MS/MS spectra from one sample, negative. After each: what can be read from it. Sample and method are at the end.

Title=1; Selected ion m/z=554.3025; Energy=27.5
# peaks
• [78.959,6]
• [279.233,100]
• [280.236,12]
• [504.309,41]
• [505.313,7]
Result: Likely the lipid LPC 18:2 (C26H50NO7P, [M+Cl]-). Estimated probability 0.71.
Peaks:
  m/z 279.233 C18H31O2-

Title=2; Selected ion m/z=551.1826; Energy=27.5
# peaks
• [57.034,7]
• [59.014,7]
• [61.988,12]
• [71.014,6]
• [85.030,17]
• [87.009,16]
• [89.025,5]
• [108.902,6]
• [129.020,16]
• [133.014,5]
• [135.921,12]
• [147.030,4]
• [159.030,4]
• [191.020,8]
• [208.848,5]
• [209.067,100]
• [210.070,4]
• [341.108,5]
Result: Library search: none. Candidate ion formulas, none certain: C32H27N2O7- (score 0.14, explains 80%). Low-mass fragments fit 129.020 C5H5O4-, 87.009 C3H3O3-, 85.030 C4H5O2-, 71.014 C3H3O2-, 59.014 C2H3O2-, 57.034 C3H5O-.

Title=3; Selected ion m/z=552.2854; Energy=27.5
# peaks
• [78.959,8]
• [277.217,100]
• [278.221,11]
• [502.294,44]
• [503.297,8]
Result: Tentatively the lipid LPC 18:3 (C26H48NO7P, [M+Cl]-). Estimated probability 0.60.
Peaks:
  m/z 277.217 C18H29O2-

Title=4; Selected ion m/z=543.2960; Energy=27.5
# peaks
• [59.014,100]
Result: Best ion formula, uncertain: C31H43O8-. Estimated probability 0.65.
Ranked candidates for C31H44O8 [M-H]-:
  Meproscillarin, COC1C(C)OC(OC2C=C3CCC4C(CCC5(C)C(c6ccc(=O)oc6)CCC45O)C3(C)CC2)C(O)C1O (0.14)
  not listed (0.86)
Peaks:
  m/z 59.014 C2H3O2-

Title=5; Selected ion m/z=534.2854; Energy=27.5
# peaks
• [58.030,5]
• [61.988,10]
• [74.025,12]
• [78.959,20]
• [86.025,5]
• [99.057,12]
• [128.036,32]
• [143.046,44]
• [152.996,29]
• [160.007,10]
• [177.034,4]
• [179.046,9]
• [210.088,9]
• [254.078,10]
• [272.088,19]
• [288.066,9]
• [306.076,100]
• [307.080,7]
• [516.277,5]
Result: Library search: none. No formula scored well. Low-mass fragments fit 143.046 C5H7N2O3-, 128.036 C5H6NO3-, 99.057 C4H7N2O-, 86.025 C3H4NO2-, 74.025 C2H4NO2-, 58.030 C2H4NO-.

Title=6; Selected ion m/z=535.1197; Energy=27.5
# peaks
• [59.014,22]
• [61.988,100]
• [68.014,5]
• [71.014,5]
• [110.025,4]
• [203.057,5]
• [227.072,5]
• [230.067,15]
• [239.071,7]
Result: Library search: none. Candidate ion formulas, none certain: C23H23N2O13- (score 0.54, explains 91%). Under C23H23N2O13-: peaks explained: 239.071 C15H11O3-, 230.067 C9H12NO6-, 227.072 C14H11O3-, 203.057 C8H11O6-, 110.025 C5H4NO2-, 71.014 C3H3O2-, 68.014 C3H2NO-, 59.014 C2H3O2-.

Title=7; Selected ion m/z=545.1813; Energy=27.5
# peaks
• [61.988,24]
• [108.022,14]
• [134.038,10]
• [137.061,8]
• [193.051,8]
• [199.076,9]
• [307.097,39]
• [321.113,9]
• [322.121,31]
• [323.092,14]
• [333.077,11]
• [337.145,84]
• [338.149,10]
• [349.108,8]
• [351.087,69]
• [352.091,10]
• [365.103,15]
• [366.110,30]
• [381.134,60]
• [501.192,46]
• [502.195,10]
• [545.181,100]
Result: Best ion formula, uncertain: C31H29O9-. Estimated probability 0.62.
Peaks:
  m/z 545.181 C31H29O9- (precursor)
  m/z 501.192 C30H29O7- (loss of CO2)
  m/z 381.134 C22H21O6-
  m/z 366.110 C21H18O6-•
  m/z 365.103 C21H17O6-
  m/z 351.087 C20H15O6-
  m/z 349.108 C21H17O5-
  m/z 337.145 C21H21O4-
  m/z 333.077 C20H13O5-
  m/z 323.092 C19H15O5-
  m/z 322.121 C20H18O4-•
  m/z 321.113 C20H17O4-
  m/z 307.097 C19H15O4-
  m/z 199.076 C13H11O2-
  m/z 193.051 C10H9O4-
  m/z 137.061 C8H9O2-
  m/z 134.038 C8H6O2-•
  m/z 108.022 C6H4O2-•

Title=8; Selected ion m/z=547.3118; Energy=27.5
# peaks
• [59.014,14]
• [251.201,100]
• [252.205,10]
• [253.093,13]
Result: Best ion formula, uncertain: C27H47O11-. Estimated probability 0.72.
Peaks:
  m/z 253.093 C9H17O8-
  m/z 251.201 C16H27O2-
  m/z 59.014 C2H3O2-

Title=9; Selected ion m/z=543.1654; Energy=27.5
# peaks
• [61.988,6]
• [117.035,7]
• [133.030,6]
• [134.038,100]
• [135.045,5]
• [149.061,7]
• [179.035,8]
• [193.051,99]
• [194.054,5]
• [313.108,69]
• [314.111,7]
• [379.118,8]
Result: Best ion formula, uncertain: C31H27O9-. Estimated probability 0.69.
Peaks:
  m/z 379.118 C22H19O6-
  m/z 313.108 C18H17O5-
  m/z 193.051 C10H9O4-
  m/z 179.035 C9H7O4-
  m/z 149.061 C9H9O2-
  m/z 135.045 C8H7O2-
  m/z 134.038 C8H6O2-•
  m/z 133.030 C8H5O2-
  m/z 117.035 C8H5O-

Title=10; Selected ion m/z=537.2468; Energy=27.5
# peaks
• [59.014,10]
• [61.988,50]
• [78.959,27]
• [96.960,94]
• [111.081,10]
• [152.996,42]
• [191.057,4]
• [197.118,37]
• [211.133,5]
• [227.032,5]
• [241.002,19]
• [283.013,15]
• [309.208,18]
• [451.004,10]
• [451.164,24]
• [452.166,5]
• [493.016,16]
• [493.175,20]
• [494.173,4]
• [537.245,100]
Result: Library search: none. No formula scored well. Low-mass fragments fit 111.081 C7H11O-, 59.014 C2H3O2-.

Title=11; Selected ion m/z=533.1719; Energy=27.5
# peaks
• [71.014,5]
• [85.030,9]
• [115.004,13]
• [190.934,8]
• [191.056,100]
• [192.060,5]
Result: Best ion formula, uncertain: C19H33O17-. Estimated probability 0.82.
Peaks:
  m/z 191.056 C7H11O6-
  m/z 115.004 C4H3O4-
  m/z 85.030 C4H5O2-
  m/z 71.014 C3H3O2-

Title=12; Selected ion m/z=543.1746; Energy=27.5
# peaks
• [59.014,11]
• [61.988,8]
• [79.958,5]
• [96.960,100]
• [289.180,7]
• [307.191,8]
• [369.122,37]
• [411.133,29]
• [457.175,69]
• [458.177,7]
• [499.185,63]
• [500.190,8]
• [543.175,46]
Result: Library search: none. No formula scored well. Precursor loses CO2 to 499.185, C3H2O3 to 457.175, C5H8O4 to 411.133. Low-mass fragments fit 59.014 C2H3O2-.

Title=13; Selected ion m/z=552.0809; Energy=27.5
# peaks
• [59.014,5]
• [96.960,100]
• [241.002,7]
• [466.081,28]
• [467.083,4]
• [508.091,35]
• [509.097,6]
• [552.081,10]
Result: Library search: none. Candidate ion formulas, none certain: C23H22NO13S- (score 0.17, explains 92%). Precursor loses CO2 to 508.091, C3H2O3 to 466.081.

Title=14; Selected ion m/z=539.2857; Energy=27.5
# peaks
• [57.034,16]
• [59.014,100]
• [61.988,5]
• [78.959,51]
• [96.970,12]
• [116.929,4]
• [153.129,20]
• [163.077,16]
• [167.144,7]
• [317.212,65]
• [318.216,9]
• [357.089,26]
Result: Best ion formula, uncertain: C28H43O10-. Likely class: Prenol lipids. Estimated probability 0.88.
Peaks:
  m/z 317.212 C20H29O3-
  m/z 167.144 C11H19O-
  m/z 163.077 C10H11O2-
  m/z 153.129 C10H17O-
  m/z 59.014 C2H3O2-
  m/z 57.034 C3H5O-

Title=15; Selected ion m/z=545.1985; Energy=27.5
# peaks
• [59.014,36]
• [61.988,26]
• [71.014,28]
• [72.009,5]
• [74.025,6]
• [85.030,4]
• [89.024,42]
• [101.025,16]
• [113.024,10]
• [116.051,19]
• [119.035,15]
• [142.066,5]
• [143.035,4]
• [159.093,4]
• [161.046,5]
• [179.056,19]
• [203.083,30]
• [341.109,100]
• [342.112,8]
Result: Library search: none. Candidate ion formulas, none certain: C23H33N2O13- (score 0.79, explains 96%). Under C23H33N2O13-: peaks explained: 341.109 C12H21O11-, 203.083 C11H11N2O2-, 179.056 C6H11O6-, 161.046 C6H9O5-, 159.093 C10H11N2-, 143.035 C6H7O4-, 142.066 C10H8N-, 119.035 C4H7O4-, 116.051 C8H6N-, 113.024 C5H5O3-, 101.025 C4H5O3-, 89.024 C3H5O3-, 85.030 C4H5O2-, 74.025 C2H4NO2-, 72.009 C2H2NO2-, 71.014 C3H3O2-, 59.014 C2H3O2-.

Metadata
Species named by the depositors: Coriandrum sativum
MS platform: Q Exactive
Study: Reference metabolome of Coriandrum sativum, several tissues, redundant spectra removed
